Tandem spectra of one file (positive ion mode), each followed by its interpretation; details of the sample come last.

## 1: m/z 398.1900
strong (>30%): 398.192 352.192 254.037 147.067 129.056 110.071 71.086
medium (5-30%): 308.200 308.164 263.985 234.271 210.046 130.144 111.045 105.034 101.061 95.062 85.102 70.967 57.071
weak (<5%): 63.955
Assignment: Fragments with one fitting formula: 101.061 C5H9O2+, 95.062 C5H7N2+, 85.102 C6H13+, 71.086 C5H11+, 57.071 C4H9+. RT 83 s.

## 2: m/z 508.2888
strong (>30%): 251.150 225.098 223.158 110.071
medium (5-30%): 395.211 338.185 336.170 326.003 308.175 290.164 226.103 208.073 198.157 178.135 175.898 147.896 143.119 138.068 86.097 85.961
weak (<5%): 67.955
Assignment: Ion C23H38N7O6+, likely [M+H]+ of C23H37N7O6; structure open. A better scan would help confirm this. RT 104 s.
Annotated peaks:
- 86.097 C5H12N+
- 110.071 C5H8N3+
- 143.119 C7H15N2O+
- 225.098 C9H13N4O3+
- 336.170 C20H22N3O2+ loss of C3H16N4O4
- 395.211 C22H27N4O3+ loss of CH11N3O3

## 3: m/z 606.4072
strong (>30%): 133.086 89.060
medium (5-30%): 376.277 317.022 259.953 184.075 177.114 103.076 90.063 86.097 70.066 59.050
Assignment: Ion formula probably C27H60NO13+. RT 177 s.
Annotated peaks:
- 59.050 C3H7O+
- 89.060 C4H9O2+
- 103.076 C5H11O2+
- 133.086 C6H13O3+
- 184.075 C12H10NO+

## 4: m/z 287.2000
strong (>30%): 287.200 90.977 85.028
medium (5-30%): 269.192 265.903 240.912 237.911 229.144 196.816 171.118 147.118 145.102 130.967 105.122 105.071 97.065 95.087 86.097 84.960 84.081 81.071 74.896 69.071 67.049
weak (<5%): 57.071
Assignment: Ion formula probably C19H27O2+. RT 191 s.
Candidates, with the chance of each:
- 0.08 CCCCC1=C(O)CC(c2ccc(C(C)C)cc2)CC1=O as [M+H]+
- 0.05 6beta-hydroxytestosterone, CC12CCC(=O)C=C1C(O)CC1C2CCC2(C)C(O)CCC12 as [M+H-H2O]+
- 0.03 CC12CCC3C(CC=C4CCCC(=O)C43C)C1CCC2=O as [M+H]+
- 0.84 other
Annotated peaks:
- 57.071 C4H9+
- 69.071 C5H9+
- 81.071 C6H9+
- 85.028 C4H5O2+
- 97.065 C6H9O+ loss of C13H18O
- 105.071 C8H9+ loss of C11H18O2
- 145.102 C11H13+ loss of C8H14O2
- 147.118 C11H15+ loss of C8H12O2
- 171.118 C13H15+ loss of C6H12O2
- 269.192 C19H25O+ loss of H2O
- 287.200 C19H27O2+ (precursor)

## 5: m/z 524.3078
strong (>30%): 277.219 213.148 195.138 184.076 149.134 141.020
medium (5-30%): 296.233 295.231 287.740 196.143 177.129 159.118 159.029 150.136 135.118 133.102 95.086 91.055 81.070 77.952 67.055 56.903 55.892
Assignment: Fragments with one fitting formula: 133.102 C10H13+, 95.086 C7H11+, 91.055 C7H7+, 81.070 C6H9+, 67.055 C5H7+. RT 208 s.

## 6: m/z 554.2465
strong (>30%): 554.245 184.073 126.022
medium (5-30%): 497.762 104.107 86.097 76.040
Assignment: Fragments with one fitting formula: 104.107 C5H14NO+, 86.097 C5H12N+, 76.040 C2H6NO2+. Commonly read as 104.107 (choline), though other structures fit. RT 218 s.

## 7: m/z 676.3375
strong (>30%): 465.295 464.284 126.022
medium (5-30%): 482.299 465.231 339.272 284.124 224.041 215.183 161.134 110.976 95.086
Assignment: Ion C32H54NO12S+, likely [M+H]+ of C32H53NO12S; structure open. Class: Steroids and steroid derivatives. RT 221 s.
Candidates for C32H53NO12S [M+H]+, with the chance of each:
- 0.05 CC(CCC(=O)NCCS(=O)(=O)O)C1CCC2C3CCC4CC(OC5OC(C(=O)O)C(O)C(O)C5O)CCC4(CO)C3CCC12C (in silico)
- 0.04 CC(CCC(=O)NCCS(=O)(=O)O)C1CCC2C3C(OC4OC(C(=O)O)C(O)C(O)C4O)CC4CC(O)CCC4(C)C3CCC12C (in silico)
- 0.03 CC(CCC(=O)NCCS(=O)(=O)O)C1CCC2C3CC(O)C4CC(OC5OC(C(=O)O)C(O)C(O)C5O)CCC4(C)C3CCC12C
- 0.88 other
Annotated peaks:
- 95.086 C7H11+
- 110.976 CH3O4S+
- 126.022 C2H8NO3S+
- 215.183 C13H27S+
- 224.041 C6H10NO8+
- 339.272 C21H39OS+
- 482.299 C22H44NO10+ loss of C10H10O2S

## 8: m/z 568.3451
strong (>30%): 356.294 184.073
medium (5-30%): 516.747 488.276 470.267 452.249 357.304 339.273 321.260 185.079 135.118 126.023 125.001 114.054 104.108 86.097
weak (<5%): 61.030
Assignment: Fragments with one fitting formula: 135.118 C10H15+, 104.108 C5H14NO+, 86.097 C5H12N+. RT 236 s.

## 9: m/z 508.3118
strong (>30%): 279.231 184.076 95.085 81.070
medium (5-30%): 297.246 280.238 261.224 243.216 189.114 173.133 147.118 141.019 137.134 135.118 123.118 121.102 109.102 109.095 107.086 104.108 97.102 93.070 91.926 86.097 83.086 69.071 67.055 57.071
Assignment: Formula candidates: C24H46NO10+ (score 0.45, explains 90%). Fragments with one fitting formula: 173.133 C13H17+, 141.019 C6H5O4+, 137.134 C10H17+, 135.118 C10H15+, 123.118 C9H15+, 121.102 C9H13+, 109.102 C8H13+, 107.086 C8H11+, 104.108 C5H14NO+, 97.102 C7H13+, 95.085 C7H11+, 93.070 C7H9+, 86.097 C5H12N+, 83.086 C6H11+, 81.070 C6H9+, 69.071 C5H9+, 67.055 C5H7+, 57.071 C4H9+. Commonly read as 104.108 (choline), though other structures fit. RT 254 s.

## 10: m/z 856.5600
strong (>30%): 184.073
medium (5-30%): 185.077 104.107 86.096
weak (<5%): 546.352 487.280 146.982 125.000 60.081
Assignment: Fragments with one fitting formula: 104.107 C5H14NO+, 86.096 C5H12N+. RT 321 s.

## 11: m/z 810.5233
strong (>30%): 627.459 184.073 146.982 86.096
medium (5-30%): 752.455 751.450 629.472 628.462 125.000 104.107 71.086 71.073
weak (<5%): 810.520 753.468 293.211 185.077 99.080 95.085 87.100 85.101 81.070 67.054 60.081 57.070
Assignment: Ion formula probably C42H78NNaO10P+. This ion alone may not settle the call. RT 321 s.
Annotated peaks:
- 71.086 C5H11+
- 86.096 C5H12N+
- 104.107 C5H14NO+
- 146.982 C2H5NaO4P+
- 751.450 C39H69NaO10P+ loss of C3H9N
- 753.468 C39H71NaO10P+ loss of C3H7N
- 810.520 C42H78NNaO10P+ (precursor)

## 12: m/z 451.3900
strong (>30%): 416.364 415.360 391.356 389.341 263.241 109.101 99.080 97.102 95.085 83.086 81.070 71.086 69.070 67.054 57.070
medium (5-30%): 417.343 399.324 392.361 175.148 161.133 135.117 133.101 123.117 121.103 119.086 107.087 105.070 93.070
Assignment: Fragments with one fitting formula: 161.133 C12H17+, 135.117 C10H15+, 133.101 C10H13+, 123.117 C9H15+, 119.086 C9H11+, 109.101 C8H13+, 107.087 C8H11+, 105.070 C8H9+, 97.102 C7H13+, 95.085 C7H11+, 93.070 C7H9+, 83.086 C6H11+, 81.070 C6H9+, 71.086 C5H11+, 69.070 C5H9+, 67.054 C5H7+, 57.070 C4H9+. RT 330 s.

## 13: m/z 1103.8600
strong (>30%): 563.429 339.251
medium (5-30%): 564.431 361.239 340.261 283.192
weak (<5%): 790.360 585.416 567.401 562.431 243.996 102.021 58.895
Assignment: Ion C64H120NaO12+, likely [2M+Na]+ of C32H60O6; structure open. This ion alone may not settle the call. RT 345 s.
Annotated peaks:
- 283.192 C16H27O4+
- 361.239 C22H33O4+

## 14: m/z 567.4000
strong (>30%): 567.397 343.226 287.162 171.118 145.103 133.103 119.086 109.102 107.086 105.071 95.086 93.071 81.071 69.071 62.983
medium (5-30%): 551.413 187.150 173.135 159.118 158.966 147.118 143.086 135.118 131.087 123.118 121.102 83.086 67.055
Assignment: Fragments with one fitting formula: 159.118 C12H15+, 147.118 C11H15+, 143.086 C11H11+, 135.118 C10H15+, 123.118 C9H15+, 121.102 C9H13+, 119.086 C9H11+, 109.102 C8H13+, 107.086 C8H11+, 105.071 C8H9+, 95.086 C7H11+, 93.071 C7H9+, 83.086 C6H11+, 81.071 C6H9+, 69.071 C5H9+, 67.055 C5H7+. RT 353 s.

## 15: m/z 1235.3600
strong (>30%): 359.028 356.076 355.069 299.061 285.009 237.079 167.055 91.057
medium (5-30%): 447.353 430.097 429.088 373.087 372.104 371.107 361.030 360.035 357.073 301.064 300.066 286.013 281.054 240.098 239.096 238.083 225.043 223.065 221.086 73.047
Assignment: Likely siloxane background ion. RT 451 s.

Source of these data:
Organism or sample type: Homo sapiens
Instrument: Q Exactive
Preparation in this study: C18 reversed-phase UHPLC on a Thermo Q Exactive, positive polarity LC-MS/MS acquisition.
Material: blood plasma
Method: C18 RP-UHPLC, positive mode, Q Exactive
Dataset: ONR HumanStudy
Tags: Sleep
Repository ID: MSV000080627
